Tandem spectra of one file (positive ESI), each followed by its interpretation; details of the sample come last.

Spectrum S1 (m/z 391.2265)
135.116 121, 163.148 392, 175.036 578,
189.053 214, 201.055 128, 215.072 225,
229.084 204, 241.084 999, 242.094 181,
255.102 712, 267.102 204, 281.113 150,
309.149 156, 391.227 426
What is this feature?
Tentative composition C26H31O3+. A better scan would help confirm this. Retention 8.4 min.

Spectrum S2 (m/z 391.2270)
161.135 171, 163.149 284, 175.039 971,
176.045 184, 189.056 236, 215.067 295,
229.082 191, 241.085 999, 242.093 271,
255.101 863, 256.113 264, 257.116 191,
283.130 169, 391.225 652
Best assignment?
Tentative composition C26H31O3+. A better scan would help confirm this. Retention 8.4 min.

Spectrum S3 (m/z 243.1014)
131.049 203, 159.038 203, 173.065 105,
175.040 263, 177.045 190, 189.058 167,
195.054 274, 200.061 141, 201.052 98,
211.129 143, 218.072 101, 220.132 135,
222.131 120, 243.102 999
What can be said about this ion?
Tentative composition C15H15O3+. A better scan would help confirm this. Retention 8.4 min.

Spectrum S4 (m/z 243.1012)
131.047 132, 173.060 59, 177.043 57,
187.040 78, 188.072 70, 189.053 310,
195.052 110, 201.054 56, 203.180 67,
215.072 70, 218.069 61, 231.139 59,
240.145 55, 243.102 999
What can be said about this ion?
Neutral losses: C3H6 to 201.054. Retention 8.4 min.

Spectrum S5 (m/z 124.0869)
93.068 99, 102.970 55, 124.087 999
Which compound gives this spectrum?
Tentative composition C6H10N3+. A better scan would help confirm this. Retention 8.4 min.

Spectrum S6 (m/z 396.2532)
81.069 36 <C6H9+>, 107.084 27, 121.027 193 <C7H5O2+>,
150.054 125 <C8H8NO2+>, 161.132 49 <C12H17+>, 163.148 67 <C12H19+>,
166.049 721 <C8H8NO3+>, 167.052 48, 206.155 28,
234.112 90 <C13H16NO3+>, 328.193 129, 329.192 51,
396.254 999 <C25H34NO3+ (precursor)>
What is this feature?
Tentative composition C25H34NO3+. Confidence 0.89. Retention 8.4 min.

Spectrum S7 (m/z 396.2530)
81.069 35 <C6H9+>, 107.084 44 <C8H11+>, 121.027 207 <C7H5O2+>,
122.033 25, 150.055 162 <C8H8NO2+>, 161.132 51 <C12H17+>,
163.147 30, 166.049 789 <C8H8NO3+>, 167.053 43,
234.111 114 <C13H16NO3+>, 328.191 164, 329.192 25,
396.253 999 <C25H34NO3+ (precursor)>
Annotation?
Tentative composition C25H34NO3+. Confidence 0.89. Retention 8.4 min.

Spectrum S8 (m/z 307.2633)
81.068 136, 95.085 71 <C7H11+>, 109.100 234 <C8H13+>,
123.116 999 <C9H15+>, 124.123 71, 135.117 128,
149.133 198, 177.164 78 <C13H21+>, 203.180 65,
204.184 61, 205.195 511 <C15H25+>, 206.198 70,
266.069 69, 307.264 328 <C20H35O2+ (precursor)>
Identity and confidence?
Tentative composition C20H35O2+. A better scan would help confirm this. Confidence 0.89. Retention 8.5 min.
Candidates for C20H34O2 [M+H]+, with the chance of each: Plaunotol, CC(C)=CCCC(C)=CCCC(=CCCC(C)=CCO)CO (0.15) | 2-[(2E,6E)-3,7,11-trimethyldodeca-2,6,10-trienoxy]oxane, CC(C)=CCCC(C)=CCCC(C)=CCOC1CCCCO1 (0.04) | CCC(C)C(=O)OC1(C)CCC23CC1C(C)(C)C2CCC3C (0.03) | 2-[(6E)-3,7,11-trimethyldodeca-1,6,10-trien-3-yl]oxyoxane, C=CC(C)(CCC=C(C)CCC=C(C)C)OC1CCCCO1 (0.03) | something else (0.75)

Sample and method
Species: Citrus sinensis
Mass spectrometer: maXis 4G
Preparation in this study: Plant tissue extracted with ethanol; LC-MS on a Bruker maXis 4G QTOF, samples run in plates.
This injection: strain: Ruby Red; health: Survivor; genotype: rootstock: 897 (Cleo x Flying Dragon Trifoliate); hlb disease rating: 2.5; material: Roots
Dataset: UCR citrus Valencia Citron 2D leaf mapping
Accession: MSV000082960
